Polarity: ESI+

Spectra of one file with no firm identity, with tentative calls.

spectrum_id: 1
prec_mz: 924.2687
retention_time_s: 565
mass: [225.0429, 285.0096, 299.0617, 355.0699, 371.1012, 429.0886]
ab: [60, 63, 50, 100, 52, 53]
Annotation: Reads as siloxane background ion. (p = 0.95)

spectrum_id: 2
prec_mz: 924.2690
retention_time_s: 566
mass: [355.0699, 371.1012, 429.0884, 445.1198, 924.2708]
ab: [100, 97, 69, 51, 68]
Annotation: Reads as siloxane background ion. (p = 0.95)

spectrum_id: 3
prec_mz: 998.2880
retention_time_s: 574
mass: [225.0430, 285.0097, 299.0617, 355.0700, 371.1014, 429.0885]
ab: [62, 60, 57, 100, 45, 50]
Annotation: Reads as siloxane background ion. (p = 0.95)

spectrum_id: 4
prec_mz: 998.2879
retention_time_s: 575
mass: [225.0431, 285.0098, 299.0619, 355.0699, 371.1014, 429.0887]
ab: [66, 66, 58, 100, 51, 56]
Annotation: Reads as siloxane background ion. (p = 0.95)

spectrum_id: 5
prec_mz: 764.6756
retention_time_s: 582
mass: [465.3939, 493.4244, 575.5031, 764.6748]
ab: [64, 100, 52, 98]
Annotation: Likely formula C47H86O6 ([M+NH4]+, ion C47H90NO6+). Class: Glycerolipids. (p = 0.73).
Assigned peaks: m/z 465.3939 C29H53O4+ | m/z 493.4244 C31H57O4+ | m/z 575.5031 C37H67O4+ | m/z 764.6748 C47H90NO6+ (precursor)

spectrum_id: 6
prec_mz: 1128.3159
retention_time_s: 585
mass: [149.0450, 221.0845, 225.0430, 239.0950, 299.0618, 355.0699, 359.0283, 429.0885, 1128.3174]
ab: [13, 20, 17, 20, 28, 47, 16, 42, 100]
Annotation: Reads as siloxane background ion. (p = 0.95)

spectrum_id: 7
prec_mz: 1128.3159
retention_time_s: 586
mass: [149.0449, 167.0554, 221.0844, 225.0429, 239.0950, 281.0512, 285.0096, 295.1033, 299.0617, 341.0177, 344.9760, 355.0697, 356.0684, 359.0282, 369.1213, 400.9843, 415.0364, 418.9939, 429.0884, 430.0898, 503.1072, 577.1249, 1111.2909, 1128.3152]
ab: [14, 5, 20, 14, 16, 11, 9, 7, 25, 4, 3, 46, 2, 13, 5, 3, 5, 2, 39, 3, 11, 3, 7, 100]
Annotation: Losses from the precursor: NH3 to 1111.2909. Fragments with one fitting formula: 149.0449 C5H9O5+.

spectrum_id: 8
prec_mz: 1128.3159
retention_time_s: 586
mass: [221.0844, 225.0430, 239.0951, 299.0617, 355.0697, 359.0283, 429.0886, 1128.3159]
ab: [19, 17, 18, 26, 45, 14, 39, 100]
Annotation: Reads as siloxane background ion. (p = 0.95)

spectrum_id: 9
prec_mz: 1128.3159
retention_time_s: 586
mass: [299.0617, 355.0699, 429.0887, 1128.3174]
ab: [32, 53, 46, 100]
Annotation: Reads as siloxane background ion. (p = 0.95)

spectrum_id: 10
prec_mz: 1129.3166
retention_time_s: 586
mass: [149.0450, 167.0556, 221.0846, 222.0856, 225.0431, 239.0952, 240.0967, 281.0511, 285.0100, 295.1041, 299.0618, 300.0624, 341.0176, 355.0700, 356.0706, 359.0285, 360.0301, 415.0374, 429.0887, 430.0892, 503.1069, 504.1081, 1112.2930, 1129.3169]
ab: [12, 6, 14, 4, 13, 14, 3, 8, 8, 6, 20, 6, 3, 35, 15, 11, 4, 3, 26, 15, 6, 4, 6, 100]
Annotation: Losses from the precursor: NH3 to 1112.2930. Fragments with one fitting formula: 149.0450 C5H9O5+.

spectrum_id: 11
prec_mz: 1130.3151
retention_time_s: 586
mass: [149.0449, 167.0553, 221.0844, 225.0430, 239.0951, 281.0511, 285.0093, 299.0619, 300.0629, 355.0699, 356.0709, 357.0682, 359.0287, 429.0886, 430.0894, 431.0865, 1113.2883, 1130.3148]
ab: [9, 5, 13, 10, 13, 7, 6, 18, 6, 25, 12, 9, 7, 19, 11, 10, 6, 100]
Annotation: Losses from the precursor: NH3 to 1113.2883. Fragments with one fitting formula: 149.0449 C5H9O5+.

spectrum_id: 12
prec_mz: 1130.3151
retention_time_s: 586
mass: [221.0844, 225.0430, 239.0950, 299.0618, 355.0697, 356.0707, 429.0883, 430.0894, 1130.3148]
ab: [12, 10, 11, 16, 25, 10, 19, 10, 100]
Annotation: Reads as siloxane background ion. (p = 0.95)

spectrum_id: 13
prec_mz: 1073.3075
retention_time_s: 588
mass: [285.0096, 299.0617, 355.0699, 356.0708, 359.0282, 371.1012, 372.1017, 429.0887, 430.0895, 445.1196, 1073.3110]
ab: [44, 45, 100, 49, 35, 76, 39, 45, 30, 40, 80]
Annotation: Reads as siloxane background ion. (p = 0.95)

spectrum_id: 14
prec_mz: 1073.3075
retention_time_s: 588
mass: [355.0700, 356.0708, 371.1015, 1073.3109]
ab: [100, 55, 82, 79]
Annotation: Reads as siloxane background ion. A better scan would help confirm this. (p = 0.93)

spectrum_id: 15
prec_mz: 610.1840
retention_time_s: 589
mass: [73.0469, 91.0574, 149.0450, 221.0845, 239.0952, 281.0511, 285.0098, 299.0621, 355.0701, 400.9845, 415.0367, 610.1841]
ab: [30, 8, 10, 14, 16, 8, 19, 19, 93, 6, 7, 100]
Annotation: Reads as siloxane background ion. (p = 0.95)

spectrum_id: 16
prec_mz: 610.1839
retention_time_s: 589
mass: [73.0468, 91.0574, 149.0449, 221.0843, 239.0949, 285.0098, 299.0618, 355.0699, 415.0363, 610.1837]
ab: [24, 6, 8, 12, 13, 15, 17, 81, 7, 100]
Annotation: Reads as siloxane background ion. (p = 0.95)
